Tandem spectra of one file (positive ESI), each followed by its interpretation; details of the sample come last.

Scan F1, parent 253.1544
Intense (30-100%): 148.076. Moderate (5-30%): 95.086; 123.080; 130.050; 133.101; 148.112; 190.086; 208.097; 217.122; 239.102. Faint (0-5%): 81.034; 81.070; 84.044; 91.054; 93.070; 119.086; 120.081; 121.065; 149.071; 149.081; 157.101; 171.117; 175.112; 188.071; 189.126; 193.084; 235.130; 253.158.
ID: Tentative composition C13H21N2O3+. This spectrum alone may not be enough to confirm it. RT 2.7 min.
Chance of each structure for C13H20N2O3 [M+H]+: NCCCCNC(Cc1ccc(O)cc1)C(=O)O 15%; N-(4-aminobutyl)-3-(3,4-dihydroxyphenyl)propanimidic acid, NCCCCNC(=O)CCc1ccc(O)c(O)c1 4%; not listed 81%
Assigned peaks: 81.034 C5H5O+ (loss of C8H16N2O2); 84.044 C4H6NO+ (loss of C9H15NO2); 95.086 C7H11+ (loss of C6H10N2O3); 123.080 C8H11O+ (loss of C5H10N2O2); 130.050 C5H8NO3+ (loss of C8H13N); 133.101 C10H13+ (loss of C3H8N2O3); 148.076 C9H10NO+ (loss of C4H11NO2); 148.112 C10H14N+ (loss of C3H7NO3); 149.071 C8H9N2O+ (loss of C5H12O2); 190.086 C11H12NO2+ (loss of C2H9NO); 208.097 C11H14NO3+ (loss of C2H7N)

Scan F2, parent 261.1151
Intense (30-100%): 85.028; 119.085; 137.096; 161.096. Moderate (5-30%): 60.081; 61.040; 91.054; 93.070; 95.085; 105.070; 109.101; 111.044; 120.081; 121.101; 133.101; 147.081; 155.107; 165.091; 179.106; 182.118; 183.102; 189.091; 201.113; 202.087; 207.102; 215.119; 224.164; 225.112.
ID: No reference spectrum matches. Ranked ion formulas (unconfirmed): C12H21O4S+ (score 0.78, explains 93%). If C12H21O4S+: assigned ions: 225.112 C12H17O4+, 207.102 C12H15O3+, 201.113 C10H17O4+, 189.091 C12H13O2+, 183.102 C10H15O3+, 179.106 C11H15O2+, 165.091 C10H13O2+, 161.096 C11H13O+, 155.107 C9H15O2+, 147.081 C10H11O+, 137.096 C9H13O+, 133.101 C10H13+, 121.101 C9H13+, 119.085 C9H11+, 111.044 C6H7O2+, 109.101 C8H13+, 105.070 C8H9+, 95.085 C7H11+, 93.070 C7H9+, 91.054 C7H7+, 85.028 C4H5O2+. RT 2.7 min.

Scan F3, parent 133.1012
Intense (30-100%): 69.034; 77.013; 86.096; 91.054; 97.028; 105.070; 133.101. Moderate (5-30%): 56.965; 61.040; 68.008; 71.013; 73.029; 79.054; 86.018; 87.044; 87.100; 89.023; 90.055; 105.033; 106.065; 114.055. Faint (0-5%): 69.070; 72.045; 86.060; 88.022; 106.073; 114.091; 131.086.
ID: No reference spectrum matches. No confident formula. Losses from the precursor: C2H4 to 105.070, C3H6 to 91.054. By mass alone: 131.086 C10H11+, 105.070 C8H9+, 91.054 C7H7+, 79.054 C6H7+. Commonly read as 91.054 (benzyl or tropylium), though other structures fit. RT 2.7 min.

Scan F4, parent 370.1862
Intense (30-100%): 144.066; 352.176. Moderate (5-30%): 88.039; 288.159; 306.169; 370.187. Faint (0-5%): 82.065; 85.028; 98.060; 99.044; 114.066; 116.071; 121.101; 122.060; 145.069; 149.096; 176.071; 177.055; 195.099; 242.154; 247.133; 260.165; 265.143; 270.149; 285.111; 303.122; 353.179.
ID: Likely formula C18H27NO7 ([M+H]+, ion C18H28NO7+). RT 2.7 min.
Assigned peaks: 88.039 C3H6NO2+; 98.060 C5H8NO+; 144.066 C6H10NO3+; 288.159 C17H22NO3+ (loss of CH6O4); 306.169 C17H24NO4+ (loss of CH2O2 + H2O); 352.176 C18H26NO6+ (loss of H2O); 370.187 C18H28NO7+ (precursor)

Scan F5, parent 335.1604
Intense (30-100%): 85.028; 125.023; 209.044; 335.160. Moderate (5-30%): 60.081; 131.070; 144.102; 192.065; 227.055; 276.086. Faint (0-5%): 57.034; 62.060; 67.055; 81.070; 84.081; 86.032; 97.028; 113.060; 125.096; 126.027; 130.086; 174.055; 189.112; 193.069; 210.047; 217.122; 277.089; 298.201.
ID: Likely formula C17H22N2O5 ([M+H]+, ion C17H23N2O5+). RT 2.8 min.
Assigned peaks: 60.081 C3H10N+; 85.028 C4H5O2+; 113.060 C6H9O2+; 125.023 C6H5O3+; 131.070 C6H11O3+; 144.102 C7H14NO2+ (loss of C10H9NO3); 192.065 C10H10NO3+ (loss of C7H13NO2); 209.044 C10H9O5+ (loss of C7H14N2); 276.086 C14H14NO5+ (loss of C3H9N); 335.160 C17H23N2O5+ (precursor)

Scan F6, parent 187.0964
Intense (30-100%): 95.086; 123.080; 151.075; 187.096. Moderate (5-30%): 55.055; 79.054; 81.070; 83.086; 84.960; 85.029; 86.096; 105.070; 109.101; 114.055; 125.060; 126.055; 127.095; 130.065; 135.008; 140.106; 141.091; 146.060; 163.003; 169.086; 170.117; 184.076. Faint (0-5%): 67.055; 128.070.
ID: Likely formula C9H14O4 ([M+H]+, ion C9H15O4+). RT 2.8 min.
Assigned peaks: 55.055 C4H7+ (loss of C5H8O4); 67.055 C5H7+ (loss of C4H8O4); 79.054 C6H7+ (loss of C3H8O4); 81.070 C6H9+ (loss of C3H6O4); 83.086 C6H11+ (loss of C3H4O4); 85.029 C4H5O2+ (loss of C5H10O2); 95.086 C7H11+ (loss of C2H4O4); 105.070 C8H9+ (loss of CH6O4); 109.101 C8H13+ (loss of CH2O4); 123.080 C8H11O+ (loss of CH2O2 + H2O); 125.060 C7H9O2+ (loss of C2H6O2); 141.091 C8H13O2+ (loss of CH2O2); 151.075 C9H11O2+ (loss of 2 H2O); 169.086 C9H13O3+ (loss of H2O); 187.096 C9H15O4+ (precursor)

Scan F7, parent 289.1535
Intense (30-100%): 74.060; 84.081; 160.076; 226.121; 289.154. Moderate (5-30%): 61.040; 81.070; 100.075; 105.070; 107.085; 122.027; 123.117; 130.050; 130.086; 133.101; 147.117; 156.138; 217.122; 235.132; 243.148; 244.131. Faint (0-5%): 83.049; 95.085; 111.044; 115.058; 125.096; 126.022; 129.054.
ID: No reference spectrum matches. No confident formula. Losses from the precursor: CH2O2 to 243.148. By mass alone: 156.138 C9H18NO+, 147.117 C11H15+, 133.101 C10H13+, 130.086 C6H12NO2+, 130.050 C5H8NO3+, 123.117 C9H15+, 107.085 C8H11+, 105.070 C8H9+, 84.081 C5H10N+, 81.070 C6H9+, 74.060 C3H8NO+. Commonly read as 84.081 (lysine or pipecolate immonium), though other structures fit. RT 2.8 min.

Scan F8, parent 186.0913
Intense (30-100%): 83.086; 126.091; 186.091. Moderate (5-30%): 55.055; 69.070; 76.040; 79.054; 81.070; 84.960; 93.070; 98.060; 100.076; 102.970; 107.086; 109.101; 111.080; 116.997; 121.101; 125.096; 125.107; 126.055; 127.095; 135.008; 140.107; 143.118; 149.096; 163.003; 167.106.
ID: The ion is C12H12NO+. RT 2.8 min.

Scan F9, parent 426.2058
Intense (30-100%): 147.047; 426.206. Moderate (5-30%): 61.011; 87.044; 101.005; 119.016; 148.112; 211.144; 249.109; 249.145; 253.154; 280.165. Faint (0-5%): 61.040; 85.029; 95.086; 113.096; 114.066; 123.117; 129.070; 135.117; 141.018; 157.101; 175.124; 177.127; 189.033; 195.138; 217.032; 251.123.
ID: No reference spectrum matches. Ranked ion formulas (unconfirmed): C20H32N3O5S+ (score 0.20, explains 92%). By mass alone: 157.101 C12H13+, 148.112 C10H14N+, 135.117 C10H15+, 129.070 C10H9+, 114.066 C4H8N3O+, 113.096 C7H13O+, 95.086 C7H11+, 87.044 C4H7O2+, 85.029 C4H5O2+. RT 2.8 min.

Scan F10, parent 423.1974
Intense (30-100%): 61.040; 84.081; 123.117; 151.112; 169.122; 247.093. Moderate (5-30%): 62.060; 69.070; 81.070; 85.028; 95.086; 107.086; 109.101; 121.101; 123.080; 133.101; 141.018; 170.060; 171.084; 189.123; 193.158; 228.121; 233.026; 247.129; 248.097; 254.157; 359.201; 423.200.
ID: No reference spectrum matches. No confident formula. By mass alone: 169.122 C10H17O2+, 151.112 C10H15O+, 133.101 C10H13+, 123.117 C9H15+, 121.101 C9H13+, 109.101 C8H13+, 107.086 C8H11+, 95.086 C7H11+, 85.028 C4H5O2+, 84.081 C5H10N+, 81.070 C6H9+, 69.070 C5H9+, 62.060 C2H8NO+. Commonly read as 84.081 (lysine or pipecolate immonium), though other structures fit. RT 2.8 min.

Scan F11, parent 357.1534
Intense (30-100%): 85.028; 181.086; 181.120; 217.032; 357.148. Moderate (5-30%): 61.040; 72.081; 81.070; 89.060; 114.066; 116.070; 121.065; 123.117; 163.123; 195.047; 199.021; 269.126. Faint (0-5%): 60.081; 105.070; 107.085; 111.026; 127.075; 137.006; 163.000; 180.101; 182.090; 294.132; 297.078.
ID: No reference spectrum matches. No confident formula. By mass alone: 163.123 C10H15N2+, 123.117 C9H15+, 116.070 C5H10NO2+, 114.066 C4H8N3O+, 89.060 C4H9O2+, 85.028 C4H5O2+, 81.070 C6H9+, 72.081 C4H10N+. Commonly read as 85.028 (the acylcarnitine marker), though other structures fit. RT 2.8 min.

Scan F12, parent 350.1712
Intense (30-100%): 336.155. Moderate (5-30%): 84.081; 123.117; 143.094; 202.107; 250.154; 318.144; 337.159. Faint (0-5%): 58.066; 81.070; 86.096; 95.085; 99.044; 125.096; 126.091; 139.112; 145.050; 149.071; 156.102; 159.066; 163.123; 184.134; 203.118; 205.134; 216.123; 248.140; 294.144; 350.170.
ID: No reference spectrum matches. Ranked ion formulas (unconfirmed): C17H24N3O5+ (score 0.30, explains 95%). Losses from the precursor: CH4O to 318.144. By mass alone: 123.117 C9H15+, 84.081 C5H10N+. Commonly read as 84.081 (lysine or pipecolate immonium), though other structures fit. RT 2.9 min.

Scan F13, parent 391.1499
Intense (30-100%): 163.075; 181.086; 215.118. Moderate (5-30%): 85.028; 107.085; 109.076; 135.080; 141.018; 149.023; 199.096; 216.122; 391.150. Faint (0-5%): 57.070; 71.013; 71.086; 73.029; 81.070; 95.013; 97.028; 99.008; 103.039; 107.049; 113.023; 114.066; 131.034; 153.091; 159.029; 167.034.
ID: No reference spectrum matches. Ranked ion formulas (unconfirmed): C19H23N2O7+ (score 0.63, explains 96%). The first would be C19H22N2O7 as [M+H]+. If C19H23N2O7+: peaks explained: 215.118 C13H15N2O+, 199.096 C10H15O4+, 181.086 C10H13O3+, 163.075 C10H11O2+, 149.023 C8H5O3+, 141.018 C6H5O4+, 135.080 C9H11O+, 131.034 C5H7O4+, 113.023 C5H5O3+, 109.076 C6H9N2+, 107.085 C8H11+, 107.049 C7H7O+, 85.028 C4H5O2+. Losses from the precursor: C6H8O6 to 215.118. RT 2.9 min.

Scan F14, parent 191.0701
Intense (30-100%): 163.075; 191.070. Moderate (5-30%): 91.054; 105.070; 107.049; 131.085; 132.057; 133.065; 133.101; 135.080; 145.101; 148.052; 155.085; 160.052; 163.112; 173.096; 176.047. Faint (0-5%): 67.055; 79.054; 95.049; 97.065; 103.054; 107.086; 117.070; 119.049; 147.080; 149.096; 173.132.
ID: Tentatively 3,4-Dimethoxycinnamic acid, COc1ccc(C=CC(=O)O)cc1OC or a related isomer (C11H12O4, [M+H-H2O]+). RT 3.0 min.
Chance of each structure for C11H12O4 [M+H-H2O]+: 3,4-Dimethoxycinnamic acid, COc1ccc(C=CC(=O)O)cc1OC 44%; 3,5-Dimethoxycinnamic acid, COc1cc(C=CC(=O)O)cc(OC)c1 3%; not listed 53%
Assigned peaks: 67.055 C5H7+ (loss of C6H4O3); 79.054 C6H7+ (loss of C5H4O3); 91.054 C7H7+ (loss of C4H4O3); 95.049 C6H7O+ (loss of C5H4O2); 103.054 C8H7+ (loss of C3H4O3); 105.070 C8H9+ (loss of C3H2O3); 107.049 C7H7O+ (loss of C4H4O2); 107.086 C8H11+ (loss of C3O3); 117.070 C9H9+ (loss of C2H2O3); 119.049 C8H7O+ (loss of C3H4O2); 133.065 C9H9O+ (loss of C2H2O2); 135.080 C9H11O+ (loss of C2O2); 147.080 C10H11O+ (loss of CO2); 148.052 C9H8O2+•; 160.052 C10H8O2+•; 163.075 C10H11O2+ (loss of CO); 176.047 C10H8O3+•; 191.070 C11H11O3+ (precursor)

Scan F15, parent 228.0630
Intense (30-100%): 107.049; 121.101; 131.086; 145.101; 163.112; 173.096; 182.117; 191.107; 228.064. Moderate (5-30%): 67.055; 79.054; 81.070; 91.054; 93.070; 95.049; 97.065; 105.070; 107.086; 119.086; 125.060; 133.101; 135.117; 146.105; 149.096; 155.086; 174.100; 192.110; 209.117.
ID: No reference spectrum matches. No confident formula. By mass alone: 131.086 C10H11+, 125.060 C7H9O2+, 119.086 C9H11+, 107.049 C7H7O+, 105.070 C8H9+, 97.065 C6H9O+, 95.049 C6H7O+, 93.070 C7H9+, 91.054 C7H7+, 81.070 C6H9+, 79.054 C6H7+, 67.055 C5H7+. Commonly read as 91.054 (benzyl or tropylium), though other structures fit. RT 3.0 min.

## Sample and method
Organism or sample type: Homo sapiens
Mass spectrometer: Q Exactive
Method: C18 RP-UHPLC, positive mode, Q Exactive
Material: urine
Dataset: IIN - Seed Urine Data
